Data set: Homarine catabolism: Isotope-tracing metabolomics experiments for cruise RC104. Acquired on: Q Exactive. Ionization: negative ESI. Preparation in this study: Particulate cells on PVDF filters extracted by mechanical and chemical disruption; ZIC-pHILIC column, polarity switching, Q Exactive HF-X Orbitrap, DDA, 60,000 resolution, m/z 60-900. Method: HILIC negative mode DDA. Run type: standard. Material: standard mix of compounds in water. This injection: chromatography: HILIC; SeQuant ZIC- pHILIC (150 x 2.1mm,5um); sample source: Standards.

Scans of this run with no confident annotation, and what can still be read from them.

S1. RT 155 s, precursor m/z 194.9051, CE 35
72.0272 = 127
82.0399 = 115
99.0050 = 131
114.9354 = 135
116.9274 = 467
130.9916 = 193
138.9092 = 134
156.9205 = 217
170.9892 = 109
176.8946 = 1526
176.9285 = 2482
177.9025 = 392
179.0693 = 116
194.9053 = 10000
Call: Reads as inorganic or metal-containing ion.

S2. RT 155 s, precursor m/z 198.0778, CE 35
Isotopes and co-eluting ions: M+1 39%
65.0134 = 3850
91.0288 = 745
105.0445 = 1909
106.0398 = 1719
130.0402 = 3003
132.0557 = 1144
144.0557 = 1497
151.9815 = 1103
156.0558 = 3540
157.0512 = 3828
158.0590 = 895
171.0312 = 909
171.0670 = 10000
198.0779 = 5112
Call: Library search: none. Formula: undetermined. Low-mass fragments fit 158.0590 C10H8NO-, 106.0398 C5H4N3-, 105.0445 C6H5N2-, 91.0288 C5H3N2-.

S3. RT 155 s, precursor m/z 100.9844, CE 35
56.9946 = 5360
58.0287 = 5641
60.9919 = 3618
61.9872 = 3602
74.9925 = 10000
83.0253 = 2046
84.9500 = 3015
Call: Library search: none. Formula: undetermined. Neutral losses: CO2 to 56.9946. The spectrum may be mixed.

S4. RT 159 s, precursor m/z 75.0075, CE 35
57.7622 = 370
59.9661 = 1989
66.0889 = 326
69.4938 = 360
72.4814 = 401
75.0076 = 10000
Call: Reads as inorganic or metal-containing ion. This scan alone may not settle the call.

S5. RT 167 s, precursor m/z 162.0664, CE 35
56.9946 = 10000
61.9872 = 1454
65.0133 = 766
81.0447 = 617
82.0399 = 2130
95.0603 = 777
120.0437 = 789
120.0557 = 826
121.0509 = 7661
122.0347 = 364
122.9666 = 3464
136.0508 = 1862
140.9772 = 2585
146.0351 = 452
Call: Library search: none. Formula: undetermined. Low-mass fragments fit 121.0509 C5H5N4-, 120.0557 C6H6N3-, 120.0437 C7H6NO-, 95.0603 C5H7N2-, 82.0399 C3H4N3-, 81.0447 C4H5N2-.

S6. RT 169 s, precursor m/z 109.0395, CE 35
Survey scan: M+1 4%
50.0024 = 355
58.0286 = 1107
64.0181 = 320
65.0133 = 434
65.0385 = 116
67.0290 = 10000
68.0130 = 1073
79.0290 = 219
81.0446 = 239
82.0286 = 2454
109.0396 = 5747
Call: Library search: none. Formula: undetermined. Neutral losses: HCN to 82.0286, C2H2O to 67.0290. Low-mass fragments fit 82.0286 C4H4NO-, 68.0130 C3H2NO-, 67.0290 C3H3N2-.

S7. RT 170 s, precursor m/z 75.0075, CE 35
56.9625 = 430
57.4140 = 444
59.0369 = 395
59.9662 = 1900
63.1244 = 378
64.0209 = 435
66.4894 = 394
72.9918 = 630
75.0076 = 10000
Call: Reads as inorganic or metal-containing ion. This scan alone may not settle the call.

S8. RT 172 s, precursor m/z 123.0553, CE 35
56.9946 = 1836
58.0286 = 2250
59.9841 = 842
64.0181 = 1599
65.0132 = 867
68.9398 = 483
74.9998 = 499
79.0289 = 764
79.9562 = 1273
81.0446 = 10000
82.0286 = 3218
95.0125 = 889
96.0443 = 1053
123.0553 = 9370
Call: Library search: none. Formula: undetermined. Neutral losses: HCN to 96.0443, C2H2O to 81.0446. Low-mass fragments fit 96.0443 C5H6NO-, 82.0286 C4H4NO-, 81.0446 C4H5N2-, 79.0289 C4H3N2-, 64.0181 C4H2N-.

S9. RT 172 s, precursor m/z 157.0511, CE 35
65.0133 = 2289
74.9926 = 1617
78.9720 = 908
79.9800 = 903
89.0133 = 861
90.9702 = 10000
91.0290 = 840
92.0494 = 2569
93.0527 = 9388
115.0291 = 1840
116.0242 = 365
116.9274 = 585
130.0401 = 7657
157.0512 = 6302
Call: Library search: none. Formula: undetermined. Low-mass fragments fit 130.0401 C7H4N3-, 92.0494 C6H6N-. The spectrum may be mixed.

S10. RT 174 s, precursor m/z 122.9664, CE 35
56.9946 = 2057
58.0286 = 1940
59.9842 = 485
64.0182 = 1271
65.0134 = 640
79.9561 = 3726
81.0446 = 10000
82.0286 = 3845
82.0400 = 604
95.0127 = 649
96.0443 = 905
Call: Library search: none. Formula: undetermined. The spectrum may be mixed.

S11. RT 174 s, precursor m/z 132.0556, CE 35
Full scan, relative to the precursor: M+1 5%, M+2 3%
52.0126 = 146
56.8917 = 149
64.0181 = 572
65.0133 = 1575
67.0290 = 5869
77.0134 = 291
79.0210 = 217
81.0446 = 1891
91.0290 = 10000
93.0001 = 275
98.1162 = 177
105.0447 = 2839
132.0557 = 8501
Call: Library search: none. Formula: undetermined. Neutral losses: HCN to 105.0447. Low-mass fragments fit 105.0447 C6H5N2-, 91.0290 C5H3N2-, 64.0181 C4H2N-.

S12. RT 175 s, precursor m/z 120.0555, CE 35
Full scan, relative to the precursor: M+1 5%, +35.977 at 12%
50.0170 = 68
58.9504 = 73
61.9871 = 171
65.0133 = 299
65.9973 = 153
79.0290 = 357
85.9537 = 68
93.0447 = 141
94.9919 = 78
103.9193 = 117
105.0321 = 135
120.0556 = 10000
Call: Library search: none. Formula: undetermined. Neutral losses: HCN to 93.0447. Low-mass fragments fit 93.0447 C5H5N2-, 79.0290 C4H3N2-.

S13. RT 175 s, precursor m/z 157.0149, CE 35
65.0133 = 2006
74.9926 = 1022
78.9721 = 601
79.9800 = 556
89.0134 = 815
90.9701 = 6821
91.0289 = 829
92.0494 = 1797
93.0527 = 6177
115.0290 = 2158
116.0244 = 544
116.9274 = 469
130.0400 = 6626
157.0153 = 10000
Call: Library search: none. Formula: undetermined. Low-mass fragments fit 92.0494 C6H6N-, 91.0289 C5H3N2-. The spectrum may be mixed.

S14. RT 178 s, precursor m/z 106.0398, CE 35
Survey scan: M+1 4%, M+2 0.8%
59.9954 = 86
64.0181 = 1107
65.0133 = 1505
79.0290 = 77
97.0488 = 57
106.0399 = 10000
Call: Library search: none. Formula: undetermined. Low-mass fragments fit 79.0290 C4H3N2-, 64.0181 C4H2N-.

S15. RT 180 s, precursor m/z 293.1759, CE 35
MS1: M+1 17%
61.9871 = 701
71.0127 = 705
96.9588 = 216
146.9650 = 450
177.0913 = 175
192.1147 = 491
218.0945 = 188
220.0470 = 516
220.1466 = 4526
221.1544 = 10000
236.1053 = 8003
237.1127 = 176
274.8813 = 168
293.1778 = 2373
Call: Composition C17H25O4-; not identified further. This scan alone may not settle the call.

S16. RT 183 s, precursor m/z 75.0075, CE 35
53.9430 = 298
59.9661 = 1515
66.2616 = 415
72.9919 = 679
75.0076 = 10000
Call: Reads as inorganic or metal-containing ion. This scan alone may not settle the call.

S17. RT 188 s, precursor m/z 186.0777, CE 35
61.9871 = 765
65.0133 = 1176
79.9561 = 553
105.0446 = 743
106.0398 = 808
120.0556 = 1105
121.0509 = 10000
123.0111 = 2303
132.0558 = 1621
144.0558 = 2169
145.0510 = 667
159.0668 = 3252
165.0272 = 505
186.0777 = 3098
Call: Tentative composition C9H8N5-. This spectrum alone may not be enough to confirm it.
Annotated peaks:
- 65.0133: C3HN2-
- 105.0446: C6H5N2- (loss of C3H3N3)
- 106.0398: C5H4N3- (loss of C4H4N2)
- 120.0556: C6H6N3- (loss of C3H2N2)
- 121.0509: C5H5N4- (loss of C4H3N)
- 132.0558: C7H6N3- (loss of C2H2N2)
- 144.0558: C8H6N3- (loss of CH2N2)
- 145.0510: C7H5N4- (loss of C2H3N)
- 159.0668: C8H7N4- (loss of HCN)
- 186.0777: C9H8N5- precursor

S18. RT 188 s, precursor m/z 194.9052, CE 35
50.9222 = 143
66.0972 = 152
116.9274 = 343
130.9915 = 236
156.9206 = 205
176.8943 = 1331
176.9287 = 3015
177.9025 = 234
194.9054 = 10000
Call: Reads as inorganic or metal-containing ion.

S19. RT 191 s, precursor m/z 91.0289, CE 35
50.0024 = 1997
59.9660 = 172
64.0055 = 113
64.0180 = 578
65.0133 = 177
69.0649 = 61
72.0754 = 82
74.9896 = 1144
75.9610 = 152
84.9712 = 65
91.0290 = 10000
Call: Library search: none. Formula: undetermined. Neutral losses: HCN to 64.0180. Low-mass fragments fit 64.0180 C4H2N-.

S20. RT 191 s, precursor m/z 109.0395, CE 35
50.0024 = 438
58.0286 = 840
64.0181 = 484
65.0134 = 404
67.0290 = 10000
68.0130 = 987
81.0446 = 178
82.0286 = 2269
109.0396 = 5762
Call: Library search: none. Formula: undetermined. Neutral losses: HCN to 82.0286, C2H2O to 67.0290. Low-mass fragments fit 82.0286 C4H4NO-, 68.0130 C3H2NO-, 67.0290 C3H3N2-.

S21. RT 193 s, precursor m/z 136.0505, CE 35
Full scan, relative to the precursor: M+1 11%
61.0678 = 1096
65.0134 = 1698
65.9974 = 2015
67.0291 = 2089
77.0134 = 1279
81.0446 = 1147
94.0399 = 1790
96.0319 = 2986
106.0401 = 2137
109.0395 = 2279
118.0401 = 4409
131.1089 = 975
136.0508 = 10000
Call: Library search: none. Formula: undetermined. Neutral losses: HCN to 109.0395, C2H2O to 94.0399. Low-mass fragments fit 118.0401 C6H4N3-, 109.0395 C5H5N2O-, 106.0401 C5H4N3-, 94.0399 C4H4N3-, 81.0446 C4H5N2-, 67.0291 C3H3N2-.

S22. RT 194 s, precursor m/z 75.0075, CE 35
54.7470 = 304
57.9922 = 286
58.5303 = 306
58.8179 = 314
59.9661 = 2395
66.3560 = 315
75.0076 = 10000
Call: Reads as inorganic or metal-containing ion. This scan alone may not settle the call.

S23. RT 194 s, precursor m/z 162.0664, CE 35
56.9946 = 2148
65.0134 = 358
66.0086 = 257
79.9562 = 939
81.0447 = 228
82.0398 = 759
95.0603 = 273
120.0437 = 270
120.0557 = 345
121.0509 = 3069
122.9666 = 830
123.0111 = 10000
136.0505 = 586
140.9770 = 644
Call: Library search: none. Formula: undetermined. Low-mass fragments fit 121.0509 C5H5N4-, 82.0398 C3H4N3-.

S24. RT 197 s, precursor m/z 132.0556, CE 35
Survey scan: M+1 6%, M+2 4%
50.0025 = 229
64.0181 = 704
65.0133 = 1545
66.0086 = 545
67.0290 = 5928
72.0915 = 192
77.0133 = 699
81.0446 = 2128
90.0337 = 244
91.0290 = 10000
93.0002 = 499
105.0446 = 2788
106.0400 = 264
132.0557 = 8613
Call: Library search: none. Formula: undetermined. Neutral losses: HCN to 105.0446. Low-mass fragments fit 105.0446 C6H5N2-, 91.0290 C5H3N2-, 64.0181 C4H2N-.

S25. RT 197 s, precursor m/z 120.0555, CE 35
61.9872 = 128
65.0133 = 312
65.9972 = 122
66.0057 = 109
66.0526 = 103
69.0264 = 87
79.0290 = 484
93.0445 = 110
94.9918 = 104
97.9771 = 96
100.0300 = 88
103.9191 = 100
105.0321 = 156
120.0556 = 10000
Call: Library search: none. Formula: undetermined. Neutral losses: HCN to 93.0445. Low-mass fragments fit 93.0445 C5H5N2-, 79.0290 C4H3N2-.

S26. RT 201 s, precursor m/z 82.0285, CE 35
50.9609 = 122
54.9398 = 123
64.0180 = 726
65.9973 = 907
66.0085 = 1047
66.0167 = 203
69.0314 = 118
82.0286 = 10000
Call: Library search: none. Formula: undetermined. Neutral losses: H2O to 64.0180. Low-mass fragments fit 64.0180 C4H2N-. The spectrum may be mixed.

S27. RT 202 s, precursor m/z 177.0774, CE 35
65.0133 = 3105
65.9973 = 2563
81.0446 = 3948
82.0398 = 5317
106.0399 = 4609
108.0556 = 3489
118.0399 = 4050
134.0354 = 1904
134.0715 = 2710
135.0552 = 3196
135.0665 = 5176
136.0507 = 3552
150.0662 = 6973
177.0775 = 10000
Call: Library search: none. Formula: undetermined. Neutral losses: C2H2O to 135.0665. Low-mass fragments fit 135.0665 C6H7N4-, 118.0399 C6H4N3-, 108.0556 C5H6N3-, 106.0399 C5H4N3-, 82.0398 C3H4N3-, 81.0446 C4H5N2-.

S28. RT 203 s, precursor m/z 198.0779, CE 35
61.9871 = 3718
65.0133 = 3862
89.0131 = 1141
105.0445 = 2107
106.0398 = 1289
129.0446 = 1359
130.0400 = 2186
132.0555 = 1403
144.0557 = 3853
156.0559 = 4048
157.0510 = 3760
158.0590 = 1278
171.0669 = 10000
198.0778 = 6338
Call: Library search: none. Formula: undetermined. Low-mass fragments fit 158.0590 C10H8NO-, 130.0400 C7H4N3-, 129.0446 C8H5N2-, 106.0398 C5H4N3-, 105.0445 C6H5N2-.

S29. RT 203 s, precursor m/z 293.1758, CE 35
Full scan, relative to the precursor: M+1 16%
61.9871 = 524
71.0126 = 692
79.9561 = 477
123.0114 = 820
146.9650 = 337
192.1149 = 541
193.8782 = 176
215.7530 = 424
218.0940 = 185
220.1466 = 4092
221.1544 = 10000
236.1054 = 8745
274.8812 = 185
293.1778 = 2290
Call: Composition C17H25O4-; not identified further. This scan alone may not settle the call.
